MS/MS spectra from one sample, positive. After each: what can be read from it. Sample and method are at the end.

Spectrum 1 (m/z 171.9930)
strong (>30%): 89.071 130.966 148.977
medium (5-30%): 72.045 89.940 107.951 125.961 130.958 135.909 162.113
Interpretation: Reads as inorganic or metal-containing ion. It comes off at 9.8 min.

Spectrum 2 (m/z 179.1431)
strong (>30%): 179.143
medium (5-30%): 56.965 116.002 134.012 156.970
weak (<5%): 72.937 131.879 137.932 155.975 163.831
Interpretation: Best ion formula, uncertain: C12H19O+. This scan alone may not settle the call. It comes off at 9.9 min.

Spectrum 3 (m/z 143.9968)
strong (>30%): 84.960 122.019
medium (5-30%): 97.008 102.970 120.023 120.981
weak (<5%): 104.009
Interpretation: Reads as inorganic or metal-containing ion. This scan alone may not settle the call. It comes off at 10.0 min.

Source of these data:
MS platform: Q Exactive
Sample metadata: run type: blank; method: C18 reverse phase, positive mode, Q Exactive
Title: ONR Primary - Stool
Accession: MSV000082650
